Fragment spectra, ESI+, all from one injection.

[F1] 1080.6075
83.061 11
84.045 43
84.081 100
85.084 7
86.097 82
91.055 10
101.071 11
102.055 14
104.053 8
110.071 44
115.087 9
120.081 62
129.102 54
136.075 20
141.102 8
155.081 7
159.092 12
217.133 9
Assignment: Fragments with one fitting formula: 159.092 C10H11N2+, 120.081 C8H10N+, 115.087 C5H11N2O+, 110.071 C5H8N3+, 102.055 C4H8NO2+, 101.071 C4H9N2O+, 91.055 C7H7+, 86.097 C5H12N+, 84.081 C5H10N+, 84.045 C4H6NO+, 83.061 C4H7N2+. No formula scored well. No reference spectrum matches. It comes off at 5.8 min.

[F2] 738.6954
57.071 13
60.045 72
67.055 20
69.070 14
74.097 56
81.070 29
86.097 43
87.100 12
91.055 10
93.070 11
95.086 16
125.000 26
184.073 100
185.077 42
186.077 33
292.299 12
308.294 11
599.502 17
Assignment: Fragments with one fitting formula: 95.086 C7H11+, 93.070 C7H9+, 91.055 C7H7+, 86.097 C5H12N+, 81.070 C6H9+, 74.097 C4H12N+, 69.070 C5H9+, 67.055 C5H7+, 60.045 C2H6NO+, 57.071 C4H9+. No formula scored well. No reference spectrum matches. It comes off at 5.3 min.

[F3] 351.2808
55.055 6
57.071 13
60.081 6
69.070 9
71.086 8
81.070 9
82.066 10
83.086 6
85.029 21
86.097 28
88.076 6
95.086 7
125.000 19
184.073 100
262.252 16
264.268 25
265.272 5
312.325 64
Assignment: Fragments with one fitting formula: 95.086 C7H11+, 88.076 C4H10NO+, 86.097 C5H12N+, 85.029 C4H5O2+, 83.086 C6H11+, 82.066 C5H8N+, 81.070 C6H9+, 71.086 C5H11+, 69.070 C5H9+, 60.081 C3H10N+, 57.071 C4H9+, 55.055 C4H7+. No formula scored well. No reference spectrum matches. It comes off at 3.6 min.

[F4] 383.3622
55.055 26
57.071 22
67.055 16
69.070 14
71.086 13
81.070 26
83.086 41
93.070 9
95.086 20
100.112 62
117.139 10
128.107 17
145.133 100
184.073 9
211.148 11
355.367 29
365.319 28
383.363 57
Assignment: C23H47N2O2+; most likely C23H46N2O2 as [M+H]+. No structure assigned. It comes off at 3.2 min.
Assigned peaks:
  m/z 383.363 C23H47N2O2+ precursor
  m/z 355.367 C22H47N2O+
  m/z 145.133 C7H17N2O+
  m/z 128.107 C7H14NO+
  m/z 117.139 C6H17N2+
  m/z 100.112 C6H14N+
  m/z 95.086 C7H11+
  m/z 93.070 C7H9+
  m/z 83.086 C6H11+
  m/z 81.070 C6H9+
  m/z 71.086 C5H11+
  m/z 69.070 C5H9+
  m/z 67.055 C5H7+
  m/z 57.071 C4H9+
  m/z 55.055 C4H7+

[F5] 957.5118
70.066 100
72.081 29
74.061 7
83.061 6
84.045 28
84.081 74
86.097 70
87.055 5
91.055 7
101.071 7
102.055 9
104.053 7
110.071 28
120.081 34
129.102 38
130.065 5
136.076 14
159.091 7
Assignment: Fragments with one fitting formula: 159.091 C10H11N2+, 120.081 C8H10N+, 110.071 C5H8N3+, 102.055 C4H8NO2+, 101.071 C4H9N2O+, 91.055 C7H7+, 87.055 C3H7N2O+, 86.097 C5H12N+, 84.081 C5H10N+, 84.045 C4H6NO+, 83.061 C4H7N2+, 74.061 C3H8NO+, 72.081 C4H10N+, 70.066 C4H8N+. No formula scored well. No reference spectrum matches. It comes off at 5.8 min.

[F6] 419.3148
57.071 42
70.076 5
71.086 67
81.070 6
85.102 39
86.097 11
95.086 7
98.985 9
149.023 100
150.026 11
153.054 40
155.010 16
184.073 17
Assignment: Fragments with one fitting formula: 95.086 C7H11+, 86.097 C5H12N+, 85.102 C6H13+, 81.070 C6H9+, 71.086 C5H11+, 57.071 C4H9+. No formula scored well. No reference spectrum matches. It comes off at 3.8 min.

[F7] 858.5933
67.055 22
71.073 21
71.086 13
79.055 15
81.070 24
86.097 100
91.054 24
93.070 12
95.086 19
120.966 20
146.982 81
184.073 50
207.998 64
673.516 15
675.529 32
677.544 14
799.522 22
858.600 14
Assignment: Neutral losses: C3H9N to 799.522. Fragments with one fitting formula: 95.086 C7H11+, 93.070 C7H9+, 91.054 C7H7+, 86.097 C5H12N+, 81.070 C6H9+, 79.055 C6H7+, 71.086 C5H11+, 67.055 C5H7+. No formula scored well. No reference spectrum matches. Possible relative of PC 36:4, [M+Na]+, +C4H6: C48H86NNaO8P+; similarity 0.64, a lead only. It comes off at 5.5 min.

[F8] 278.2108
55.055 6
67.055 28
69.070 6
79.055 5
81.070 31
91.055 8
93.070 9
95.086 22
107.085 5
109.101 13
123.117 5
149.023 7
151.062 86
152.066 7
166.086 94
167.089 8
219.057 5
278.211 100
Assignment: Ranked ion formulas (unconfirmed): C17H28NO2+ 0.83. If right, neutral C17H27NO2, [M+H]+. Assuming C17H28NO2+: peaks explained: 166.086 C9H12NO2+, 123.117 C9H15+, 109.101 C8H13+, 107.085 C8H11+, 95.086 C7H11+, 93.070 C7H9+, 91.055 C7H7+, 81.070 C6H9+, 79.055 C6H7+, 69.070 C5H9+, 67.055 C5H7+, 55.055 C4H7+. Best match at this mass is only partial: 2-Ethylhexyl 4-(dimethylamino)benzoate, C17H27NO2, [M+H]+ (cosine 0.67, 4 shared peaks). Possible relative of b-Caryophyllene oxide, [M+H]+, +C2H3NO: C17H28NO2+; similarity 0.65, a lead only. It comes off at 3.3 min.

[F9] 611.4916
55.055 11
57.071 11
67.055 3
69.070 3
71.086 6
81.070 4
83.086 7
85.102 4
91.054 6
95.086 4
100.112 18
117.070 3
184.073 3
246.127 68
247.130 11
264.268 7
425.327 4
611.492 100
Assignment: Fragments with one fitting formula: 100.112 C6H14N+, 95.086 C7H11+, 91.054 C7H7+, 85.102 C6H13+, 83.086 C6H11+, 81.070 C6H9+, 71.086 C5H11+, 57.071 C4H9+, 55.055 C4H7+. No formula scored well. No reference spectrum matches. It comes off at 3.3 min.

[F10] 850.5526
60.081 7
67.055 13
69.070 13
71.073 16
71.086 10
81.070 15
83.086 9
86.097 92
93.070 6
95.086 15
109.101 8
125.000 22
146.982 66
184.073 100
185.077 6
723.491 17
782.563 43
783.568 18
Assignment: Fragments with one fitting formula: 109.101 C8H13+, 95.086 C7H11+, 93.070 C7H9+, 86.097 C5H12N+, 83.086 C6H11+, 81.070 C6H9+, 71.086 C5H11+, 69.070 C5H9+, 67.055 C5H7+, 60.081 C3H10N+. No formula scored well. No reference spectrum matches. It comes off at 5.6 min.

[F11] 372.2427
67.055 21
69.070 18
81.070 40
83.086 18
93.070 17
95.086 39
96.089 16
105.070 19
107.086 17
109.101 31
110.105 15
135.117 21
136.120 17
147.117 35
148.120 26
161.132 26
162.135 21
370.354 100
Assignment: Fragments with one fitting formula: 161.132 C12H17+, 147.117 C11H15+, 135.117 C10H15+, 109.101 C8H13+, 107.086 C8H11+, 105.070 C8H9+, 95.086 C7H11+, 93.070 C7H9+, 83.086 C6H11+, 81.070 C6H9+, 69.070 C5H9+, 67.055 C5H7+. No formula scored well. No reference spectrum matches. It comes off at 4.1 min.

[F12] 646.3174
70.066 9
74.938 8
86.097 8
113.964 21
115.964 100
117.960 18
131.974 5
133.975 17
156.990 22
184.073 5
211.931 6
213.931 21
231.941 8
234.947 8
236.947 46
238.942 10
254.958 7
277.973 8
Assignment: Fragments with one fitting formula: 86.097 C5H12N+, 70.066 C4H8N+. No formula scored well. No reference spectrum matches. It comes off at 5.7 min.

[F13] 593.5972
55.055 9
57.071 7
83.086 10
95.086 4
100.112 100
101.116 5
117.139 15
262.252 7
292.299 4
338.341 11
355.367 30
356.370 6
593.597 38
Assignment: Tentatively N-[6-(hexadecanoylamino)hexyl]hexadecanamide, CCCCCCCCCCCCCCCC(=O)NCCCCCCNC(=O)CCCCCCCCCCCCCCC or a related isomer (C38H76N2O2, [M+H]+). Likely class: Fatty Acyls. It comes off at 4.6 min.
Assigned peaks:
  m/z 593.597 C38H77N2O2+ precursor
  m/z 355.367 C22H47N2O+
  m/z 338.341 C22H44NO+
  m/z 292.299 C20H38N+
  m/z 262.252 C18H32N+
  m/z 117.139 C6H17N2+
  m/z 100.112 C6H14N+
  m/z 95.086 C7H11+
  m/z 83.086 C6H11+
  m/z 57.071 C4H9+
  m/z 55.055 C4H7+
Chance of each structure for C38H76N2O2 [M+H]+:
  N-[6-(hexadecanoylamino)hexyl]hexadecanamide, CCCCCCCCCCCCCCCC(=O)NCCCCCCNC(=O)CCCCCCCCCCCCCCC, p=53%
  N-[5-(hexadecanoylamino)-3-methylpentyl]hexadecanamide, CCCCCCCCCCCCCCCC(=O)NCCC(C)CCNC(=O)CCCCCCCCCCCCCCC, p=3%
  something else, p=44%

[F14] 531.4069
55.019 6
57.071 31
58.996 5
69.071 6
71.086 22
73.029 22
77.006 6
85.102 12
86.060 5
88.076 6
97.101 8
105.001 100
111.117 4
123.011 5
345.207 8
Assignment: Likely CCCCCCCCCCCCOC(=O)CCSCCC(=O)OCCCCCCC(O)CCCCC or a close isomer (C30H58O5S, [M+H]+). Likely class: Carboxylic acids and derivatives. It comes off at 3.9 min.
Assigned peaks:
  m/z 123.011 C3H7O3S+
  m/z 111.117 C8H15+
  m/z 105.001 C3H5O2S+
  m/z 97.101 C7H13+
  m/z 85.102 C6H13+
  m/z 77.006 C2H5OS+
  m/z 73.029 C3H5O2+
  m/z 71.086 C5H11+
  m/z 69.071 C5H9+
  m/z 58.996 C2H3S+
  m/z 57.071 C4H9+
  m/z 55.019 C3H3O+
Chance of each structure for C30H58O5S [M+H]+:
  Didodecyl 3,3'-sulphinylbispropionate, CCCCCCCCCCCCOC(=O)CC[S+]([O-])CCC(=O)OCCCCCCCCCCCC, p=30%
  CCCCCCCCCCCCOC(=O)CCSCCC(=O)OCCCCCCC(O)CCCCC, p=5%
  CCCCCCCCCCCCOC(=O)CCSCC(O)C(=O)OCCCCCCCCCCCC, p=4%
  CC(C)CCCCCCCCCOC(=O)CC[S+]([O-])CCC(=O)OCCCCCCCCCC(C)C (in silico), p=3%
  CCCCCCCCCCCCOC(=O)CCSCCC(=O)OCCCCCCCCCCCCO (in silico), p=3%
  something else, p=55%

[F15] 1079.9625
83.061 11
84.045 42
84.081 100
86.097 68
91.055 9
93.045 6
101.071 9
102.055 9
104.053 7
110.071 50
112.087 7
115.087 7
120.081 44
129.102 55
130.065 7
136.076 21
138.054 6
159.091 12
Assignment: Fragments with one fitting formula: 130.065 C9H8N+, 120.081 C8H10N+, 115.087 C5H11N2O+, 112.087 C5H10N3+, 110.071 C5H8N3+, 102.055 C4H8NO2+, 101.071 C4H9N2O+, 93.045 C5H5N2+, 91.055 C7H7+, 86.097 C5H12N+, 84.081 C5H10N+, 84.045 C4H6NO+, 83.061 C4H7N2+. No formula scored well. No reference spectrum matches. It comes off at 5.9 min.

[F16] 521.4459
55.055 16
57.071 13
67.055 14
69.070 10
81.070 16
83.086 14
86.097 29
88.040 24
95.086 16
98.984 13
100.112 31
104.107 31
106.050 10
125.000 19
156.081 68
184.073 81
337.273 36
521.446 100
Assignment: Fragments with one fitting formula: 156.081 C11H10N+, 106.050 C3H8NO3+, 104.107 C5H14NO+, 100.112 C6H14N+, 95.086 C7H11+, 88.040 C3H6NO2+, 86.097 C5H12N+, 83.086 C6H11+, 81.070 C6H9+, 69.070 C5H9+, 67.055 C5H7+, 57.071 C4H9+, 55.055 C4H7+. No formula scored well. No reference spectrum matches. It comes off at 3.2 min.

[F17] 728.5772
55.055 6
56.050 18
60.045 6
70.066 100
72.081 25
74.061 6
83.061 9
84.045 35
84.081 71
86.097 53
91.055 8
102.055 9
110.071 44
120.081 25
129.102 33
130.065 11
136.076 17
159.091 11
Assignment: Fragments with one fitting formula: 159.091 C10H11N2+, 130.065 C9H8N+, 120.081 C8H10N+, 110.071 C5H8N3+, 102.055 C4H8NO2+, 91.055 C7H7+, 86.097 C5H12N+, 84.081 C5H10N+, 84.045 C4H6NO+, 83.061 C4H7N2+, 74.061 C3H8NO+, 72.081 C4H10N+, 70.066 C4H8N+, 60.045 C2H6NO+, 56.050 C3H6N+, 55.055 C4H7+. Ranked ion formulas (unconfirmed): C40H78N3O8+ 0.27. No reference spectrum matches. It comes off at 6.0 min.

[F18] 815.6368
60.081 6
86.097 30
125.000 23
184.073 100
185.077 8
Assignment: Fragments with one fitting formula: 86.097 C5H12N+, 60.081 C3H10N+. No formula scored well. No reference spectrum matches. It comes off at 3.5 min.

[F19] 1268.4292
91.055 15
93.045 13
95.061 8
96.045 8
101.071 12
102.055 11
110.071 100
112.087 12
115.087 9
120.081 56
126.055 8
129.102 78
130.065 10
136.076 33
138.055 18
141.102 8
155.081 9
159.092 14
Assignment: Fragments with one fitting formula: 159.092 C10H11N2+, 130.065 C9H8N+, 120.081 C8H10N+, 115.087 C5H11N2O+, 112.087 C5H10N3+, 110.071 C5H8N3+, 102.055 C4H8NO2+, 101.071 C4H9N2O+, 96.045 C5H6NO+, 95.061 C5H7N2+, 93.045 C5H5N2+, 91.055 C7H7+. No formula scored well. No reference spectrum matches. It comes off at 5.9 min.

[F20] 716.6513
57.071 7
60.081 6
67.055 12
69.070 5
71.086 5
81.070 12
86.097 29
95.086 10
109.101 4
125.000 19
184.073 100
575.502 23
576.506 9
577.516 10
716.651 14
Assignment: Fragments with one fitting formula: 95.086 C7H11+, 86.097 C5H12N+, 81.070 C6H9+, 71.086 C5H11+, 67.055 C5H7+, 60.081 C3H10N+, 57.071 C4H9+. No formula scored well. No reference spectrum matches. It comes off at 5.6 min.

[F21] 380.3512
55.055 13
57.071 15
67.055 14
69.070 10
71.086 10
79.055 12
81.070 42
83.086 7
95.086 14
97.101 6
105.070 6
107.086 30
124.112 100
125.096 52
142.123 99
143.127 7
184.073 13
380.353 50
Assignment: C24H46NO2+; most likely C24H45NO2 as [M+H]+. No structure assigned. It comes off at 3.4 min.
Assigned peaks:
  m/z 380.353 C24H46NO2+ precursor
  m/z 142.123 C8H16NO+
  m/z 125.096 C8H13O+
  m/z 124.112 C8H14N+
  m/z 107.086 C8H11+
  m/z 105.070 C8H9+
  m/z 97.101 C7H13+
  m/z 95.086 C7H11+
  m/z 83.086 C6H11+
  m/z 81.070 C6H9+
  m/z 79.055 C6H7+
  m/z 71.086 C5H11+
  m/z 69.070 C5H9+
  m/z 67.055 C5H7+
  m/z 57.071 C4H9+
  m/z 55.055 C4H7+

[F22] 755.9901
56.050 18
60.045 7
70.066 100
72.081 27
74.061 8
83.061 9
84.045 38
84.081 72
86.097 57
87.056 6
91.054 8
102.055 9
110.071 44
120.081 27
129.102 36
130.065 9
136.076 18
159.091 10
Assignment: Fragments with one fitting formula: 159.091 C10H11N2+, 130.065 C9H8N+, 120.081 C8H10N+, 110.071 C5H8N3+, 102.055 C4H8NO2+, 91.054 C7H7+, 87.056 C3H7N2O+, 86.097 C5H12N+, 84.081 C5H10N+, 84.045 C4H6NO+, 83.061 C4H7N2+, 74.061 C3H8NO+, 72.081 C4H10N+, 70.066 C4H8N+, 60.045 C2H6NO+, 56.050 C3H6N+. No formula scored well. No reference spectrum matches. It comes off at 6.0 min.

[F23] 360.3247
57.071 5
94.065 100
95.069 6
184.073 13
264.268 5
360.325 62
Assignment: C24H42NO+; most likely C24H41NO as [M+H]+. No structure assigned. It comes off at 3.7 min.
Assigned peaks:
  m/z 360.325 C24H42NO+ precursor
  m/z 264.268 C18H34N+
  m/z 94.065 C6H8N+
  m/z 57.071 C4H9+
Chance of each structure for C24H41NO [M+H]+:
  N-phenyloctadecanamide, CCCCCCCCCCCCCCCCCC(=O)Nc1ccccc1, p=33%
  something else, p=67%

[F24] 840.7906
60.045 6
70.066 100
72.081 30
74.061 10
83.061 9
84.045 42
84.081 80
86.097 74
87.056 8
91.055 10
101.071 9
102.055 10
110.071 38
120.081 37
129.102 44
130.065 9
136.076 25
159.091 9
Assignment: Fragments with one fitting formula: 159.091 C10H11N2+, 130.065 C9H8N+, 120.081 C8H10N+, 110.071 C5H8N3+, 102.055 C4H8NO2+, 101.071 C4H9N2O+, 91.055 C7H7+, 87.056 C3H7N2O+, 86.097 C5H12N+, 84.081 C5H10N+, 84.045 C4H6NO+, 83.061 C4H7N2+, 74.061 C3H8NO+, 72.081 C4H10N+, 70.066 C4H8N+, 60.045 C2H6NO+. No formula scored well. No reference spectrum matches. It comes off at 5.9 min.

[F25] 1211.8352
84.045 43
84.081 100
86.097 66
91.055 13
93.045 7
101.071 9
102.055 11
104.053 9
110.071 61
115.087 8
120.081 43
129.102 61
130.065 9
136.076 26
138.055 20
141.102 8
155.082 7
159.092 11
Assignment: Fragments with one fitting formula: 159.092 C10H11N2+, 130.065 C9H8N+, 120.081 C8H10N+, 115.087 C5H11N2O+, 110.071 C5H8N3+, 102.055 C4H8NO2+, 101.071 C4H9N2O+, 93.045 C5H5N2+, 91.055 C7H7+, 86.097 C5H12N+, 84.081 C5H10N+, 84.045 C4H6NO+. No formula scored well. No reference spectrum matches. It comes off at 5.9 min.

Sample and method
Sample origin: Mus musculus
MS platform: Q Exactive Plus
Health: acute Chagas disease
Strain: C3H/HeJ
Material: oesophagus
Time: 17 days after infection
Treatment: infected, vehicle (water)
Method: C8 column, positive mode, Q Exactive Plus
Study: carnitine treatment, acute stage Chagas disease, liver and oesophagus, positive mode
